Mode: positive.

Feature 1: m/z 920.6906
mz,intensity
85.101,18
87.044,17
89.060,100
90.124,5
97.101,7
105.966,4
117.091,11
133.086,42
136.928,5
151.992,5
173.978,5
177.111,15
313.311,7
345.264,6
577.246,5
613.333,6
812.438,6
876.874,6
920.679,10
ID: [M+NH4]+ of C46H94O16; a weak lead is CCCCCCCCCCCCCCCCOCCOCCOCCOCCOCCOCCOCCOCCOCCOCCOCCOCCOCCOCCOCCO or something close to it. Class: Organooxygen compounds. Confidence 0.51. Retention time: 7.7 min.
Candidates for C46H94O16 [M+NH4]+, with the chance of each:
- CCCCCCCCCCCCCCCCOCCOCCOCCOCCOCCOCCOCCOCCOCCOCCOCCOCCOCCOCCOCCO, p=0.37
- other, p=0.63
Peaks:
- 85.101 C6H13+
- 87.044 C4H7O2+
- 89.060 C4H9O2+
- 97.101 C7H13+
- 117.091 C6H13O2+
- 133.086 C6H13O3+
- 177.111 C8H17O4+
- 313.311 C20H41O2+
- 345.264 C19H37O5+
- 920.679 precursor

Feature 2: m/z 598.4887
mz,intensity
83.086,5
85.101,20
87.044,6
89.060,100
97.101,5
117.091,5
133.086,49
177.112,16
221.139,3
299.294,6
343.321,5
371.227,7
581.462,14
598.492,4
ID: [M+NH4]+ of C31H64O9; a weak lead is CCCCCCCCCCCCCCCOCCOCCOCCOCCOCCOCCOCCOCCO or something close to it. Class: Organooxygen compounds. Confidence 0.68. Retention time: 7.6 min.
Candidates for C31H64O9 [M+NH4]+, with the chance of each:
- CCCCCCCCCCCCCCCOCCOCCOCCOCCOCCOCCOCCOCCO, p=0.68
- other, p=0.32
Peaks:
- 83.086 C6H11+
- 85.101 C6H13+
- 87.044 C4H7O2+
- 97.101 C7H13+
- 117.091 C6H13O2+
- 299.294 C19H39O2+
- 371.227 C16H35O9+
- 581.462 C31H65O9+
- 598.492 precursor

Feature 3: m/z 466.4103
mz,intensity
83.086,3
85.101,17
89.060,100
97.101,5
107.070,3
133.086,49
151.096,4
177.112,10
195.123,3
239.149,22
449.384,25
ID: [M+NH4]+ of C25H52O6; a weak lead is CCCCCCCCCCCCCCCOCCOCCOCCOCCOCCO or something close to it. Class: Organooxygen compounds. Confidence 0.54. Retention time: 7.6 min.
Candidates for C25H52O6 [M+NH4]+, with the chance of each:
- CCCCCCCCCCCCCCCOCCOCCOCCOCCOCCO, p=0.54
- other, p=0.46
Peaks:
- 85.101 C6H13+
- 97.101 C7H13+
- 239.149 C10H23O6+
- 449.384 C25H53O6+

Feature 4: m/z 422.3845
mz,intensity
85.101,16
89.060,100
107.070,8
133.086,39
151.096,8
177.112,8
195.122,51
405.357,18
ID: [M+NH4]+ of C23H48O5; a weak lead is 2-[2-[2-(2-pentadecoxyethoxy)ethoxy]ethoxy]ethanol, CCCCCCCCCCCCCCCOCCOCCOCCOCCO or something close to it. Class: Organooxygen compounds. Confidence 0.52. Retention time: 7.6 min.
Candidates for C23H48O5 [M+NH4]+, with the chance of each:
- 2-[2-[2-(2-pentadecoxyethoxy)ethoxy]ethoxy]ethanol, CCCCCCCCCCCCCCCOCCOCCOCCOCCO, p=0.52
- other, p=0.48
Peaks:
- 85.101 C6H13+
- 107.070 C4H11O3+
- 151.096 C6H15O4+
- 195.122 C8H19O5+
- 405.357 C23H49O5+

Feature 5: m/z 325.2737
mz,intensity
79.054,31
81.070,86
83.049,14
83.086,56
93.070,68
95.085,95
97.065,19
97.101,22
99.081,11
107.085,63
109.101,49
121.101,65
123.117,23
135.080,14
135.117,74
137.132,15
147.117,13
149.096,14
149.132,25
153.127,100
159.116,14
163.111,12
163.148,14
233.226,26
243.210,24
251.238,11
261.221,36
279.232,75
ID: C20H37O3+; most likely C20H36O3 as [M+H]+. No structure assigned. Confidence 0.99. Retention time: 7.5 min.
Peaks:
- 79.054 C6H7+
- 81.070 C6H9+
- 83.049 C5H7O+
- 83.086 C6H11+
- 93.070 C7H9+
- 95.085 C7H11+
- 97.065 C6H9O+
- 97.101 C7H13+
- 99.081 C6H11O+
- 107.085 C8H11+
- 109.101 C8H13+
- 121.101 C9H13+
- 123.117 C9H15+
- 135.080 C9H11O+
- 135.117 C10H15+
- 137.132 C10H17+
- 147.117 C11H15+
- 149.096 C10H13O+
- 149.132 C11H17+
- 153.127 C10H17O+
- 159.116 C12H15+
- 163.111 C11H15O+
- 163.148 C12H19+
- 233.226 C17H29+
- 243.210 C18H27+
- 261.221 C18H29O+
- 279.232 C18H31O2+

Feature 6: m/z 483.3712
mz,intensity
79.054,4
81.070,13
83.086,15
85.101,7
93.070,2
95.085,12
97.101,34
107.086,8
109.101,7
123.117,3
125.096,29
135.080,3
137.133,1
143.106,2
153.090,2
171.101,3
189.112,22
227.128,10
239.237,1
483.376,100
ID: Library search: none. Formula: undetermined. Fragments with one fitting formula: 171.101 C9H15O3+, 143.106 C8H15O2+, 135.080 C9H11O+, 123.117 C9H15+, 109.101 C8H13+, 107.086 C8H11+, 97.101 C7H13+, 95.085 C7H11+, 93.070 C7H9+, 85.101 C6H13+, 83.086 C6H11+, 81.070 C6H9+, 79.054 C6H7+. Retention time: 7.7 min.

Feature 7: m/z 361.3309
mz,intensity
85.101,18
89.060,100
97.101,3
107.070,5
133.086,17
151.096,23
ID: [M+H]+ of C21H44O4; probably 2-[2-(2-pentadecoxyethoxy)ethoxy]ethanol, CCCCCCCCCCCCCCCOCCOCCOCCO or a near isomer. Class: Organooxygen compounds. Confidence 0.74. Retention time: 7.7 min.
Candidates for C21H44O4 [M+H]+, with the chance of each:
- 2-[2-(2-pentadecoxyethoxy)ethoxy]ethanol, CCCCCCCCCCCCCCCOCCOCCOCCO, p=0.74
- other, p=0.26
Peaks:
- 85.101 C6H13+
- 107.070 C4H11O3+
- 151.096 C6H15O4+

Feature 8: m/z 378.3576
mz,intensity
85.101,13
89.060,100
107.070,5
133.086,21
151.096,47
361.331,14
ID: [M+NH4]+ of C21H44O4; a weak lead is 2-[2-(2-pentadecoxyethoxy)ethoxy]ethanol, CCCCCCCCCCCCCCCOCCOCCOCCO or something close to it. Class: Organooxygen compounds. Confidence 0.66. Retention time: 7.7 min.
Candidates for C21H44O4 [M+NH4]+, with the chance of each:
- 2-[2-(2-pentadecoxyethoxy)ethoxy]ethanol, CCCCCCCCCCCCCCCOCCOCCOCCO, p=0.66
- other, p=0.34
Peaks:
- 85.101 C6H13+
- 107.070 C4H11O3+
- 151.096 C6H15O4+
- 361.331 C21H45O4+

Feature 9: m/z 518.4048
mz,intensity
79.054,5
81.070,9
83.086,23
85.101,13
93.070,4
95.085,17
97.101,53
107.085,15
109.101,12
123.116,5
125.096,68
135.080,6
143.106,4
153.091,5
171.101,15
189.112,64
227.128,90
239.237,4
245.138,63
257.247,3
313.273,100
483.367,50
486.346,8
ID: Tentative composition C28H56NO7+. Retention time: 7.7 min.
Peaks:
- 79.054 C6H7+
- 81.070 C6H9+
- 83.086 C6H11+
- 85.101 C6H13+
- 95.085 C7H11+
- 97.101 C7H13+
- 107.085 C8H11+
- 109.101 C8H13+
- 123.116 C9H15+
- 135.080 C9H11O+
- 143.106 C8H15O2+
- 153.091 C9H13O2+
- 171.101 C9H15O3+
- 189.112 C9H17O4+
- 227.128 C12H19O4+
- 239.237 C16H31O+
- 245.138 C12H21O5+
- 313.273 C19H37O3+
- 483.367 C28H51O6+

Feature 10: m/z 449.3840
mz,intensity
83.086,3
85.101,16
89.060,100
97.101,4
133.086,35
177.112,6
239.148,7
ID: [M+H]+ of C25H52O6; a weak lead is CCCCCCCCCCCCCCCOCCOCCOCCOCCOCCO or something close to it. Class: Organooxygen compounds. Confidence 0.55. Retention time: 7.6 min.
Candidates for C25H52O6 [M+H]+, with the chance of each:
- CCCCCCCCCCCCCCCOCCOCCOCCOCCOCCO, p=0.55
- other, p=0.45
Peaks:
- 85.101 C6H13+
- 239.148 C10H23O6+

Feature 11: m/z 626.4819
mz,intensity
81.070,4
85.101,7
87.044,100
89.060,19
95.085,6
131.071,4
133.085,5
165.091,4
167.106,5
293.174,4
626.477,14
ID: C32H68NO10+; most likely C32H64O10 as [M+NH4]+. No structure assigned. A better scan would help confirm this. Confidence 0.74. Retention time: 7.7 min.
Candidates, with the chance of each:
- C=COCCOCCOCCOCCOCCOCCOCCOCCOCCOCCCCCCCCCCCC as [M+NH4]+, p=0.13
- CCCCCCCCCCCCOCCOCCOCCOCCOCCOCCOCCOCCOCCOCCN as [M+H]+, p=0.06
- other, p=0.81
Peaks:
- 81.070 C6H9+
- 85.101 C6H13+
- 87.044 C4H7O2+
- 89.060 C4H9O2+
- 95.085 C7H11+
- 131.071 C6H11O3+
- 133.085 C6H13O3+
- 167.106 C10H15O2+
- 626.477 precursor

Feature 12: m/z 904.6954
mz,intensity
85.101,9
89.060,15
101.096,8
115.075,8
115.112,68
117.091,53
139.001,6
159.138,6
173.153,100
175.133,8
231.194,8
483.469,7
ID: Tentative composition C46H98NO15+. Confidence 0.66. Retention time: 7.7 min.
Candidates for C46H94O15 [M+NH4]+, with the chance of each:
- CCCCOCC(C)OCC(C)OCC(C)OCC(C)OCC(C)OCC(C)OCC(C)OCC(C)OCC(C)OCC(C)OCC(C)OCC(C)OCC(C)OCC(C)O, p=0.43
- CCCCOC(C)COC(C)COC(C)COC(C)COC(C)COC(C)COC(C)COC(C)COC(C)COC(C)COC(C)COC(C)COC(C)COC(C)CO, p=0.09
- other, p=0.48
Peaks:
- 85.101 C6H13+
- 89.060 C4H9O2+
- 101.096 C6H13O+
- 115.075 C6H11O2+
- 115.112 C7H15O+
- 117.091 C6H13O2+
- 159.138 C9H19O2+
- 173.153 C10H21O2+
- 175.133 C9H19O3+

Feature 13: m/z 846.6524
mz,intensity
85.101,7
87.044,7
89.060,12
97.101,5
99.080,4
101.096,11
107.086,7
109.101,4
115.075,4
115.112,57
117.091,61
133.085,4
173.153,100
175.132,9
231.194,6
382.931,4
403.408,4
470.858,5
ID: C43H92NO14+; most likely C43H88O14 as [M+NH4]+. No structure assigned. Class: Organooxygen compounds. Confidence 0.83. Retention time: 7.6 min.
Candidates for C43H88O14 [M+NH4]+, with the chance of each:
- CCCCOCC(C)OCC(C)OCC(C)OCC(C)OCC(C)OCC(C)OCC(C)OCC(C)OCC(C)OCC(C)OCC(C)OCC(C)OCC(C)O (in silico), p=0.17
- CCCCOC(C)COC(C)COC(C)COC(C)COC(C)COC(C)COC(C)COC(C)COC(C)COC(C)COC(C)COC(C)COC(C)CO, p=0.09
- other, p=0.74
Peaks:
- 85.101 C6H13+
- 87.044 C4H7O2+
- 89.060 C4H9O2+
- 97.101 C7H13+
- 101.096 C6H13O+
- 107.086 C8H11+
- 115.075 C6H11O2+
- 115.112 C7H15O+
- 117.091 C6H13O2+
- 173.153 C10H21O2+
- 175.132 C9H19O3+

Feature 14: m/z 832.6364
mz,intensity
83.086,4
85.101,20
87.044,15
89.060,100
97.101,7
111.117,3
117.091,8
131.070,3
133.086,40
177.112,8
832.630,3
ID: [M+NH4]+ of C42H86O14; a weak lead is CCCCCCCCCCCCCCCCOCCOCCOCCOCCOCCOCCOCCOCCOCCOCCOCCOCCOCCO or something close to it. Class: Organooxygen compounds. Confidence 0.52. Retention time: 7.7 min.
Peaks:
- 83.086 C6H11+
- 85.101 C6H13+
- 87.044 C4H7O2+
- 89.060 C4H9O2+
- 97.101 C7H13+
- 117.091 C6H13O2+
- 133.086 C6H13O3+
- 177.112 C8H17O4+
- 832.630 precursor

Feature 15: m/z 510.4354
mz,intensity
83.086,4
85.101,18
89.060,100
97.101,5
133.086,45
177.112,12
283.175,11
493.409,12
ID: [M+NH4]+ of C27H56O7; a weak lead is CCCCCCCCCCCCCCCOCCOCCOCCOCCOCCOCCO or something close to it. Confidence 0.51. Retention time: 7.6 min.
Candidates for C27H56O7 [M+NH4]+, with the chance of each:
- CCCCCCCCCCCCCCCOCCOCCOCCOCCOCCOCCO, p=0.51
- other, p=0.49
Peaks:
- 85.101 C6H13+
- 97.101 C7H13+
- 283.175 C12H27O7+
- 493.409 C27H57O7+

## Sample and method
Source given for the study: Homo sapiens
Mass spectrometer: Q Exactive
Study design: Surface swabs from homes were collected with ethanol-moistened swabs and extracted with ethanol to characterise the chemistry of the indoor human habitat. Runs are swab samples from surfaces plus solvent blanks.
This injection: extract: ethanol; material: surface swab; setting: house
Study: Homechem LCMS data
Accession: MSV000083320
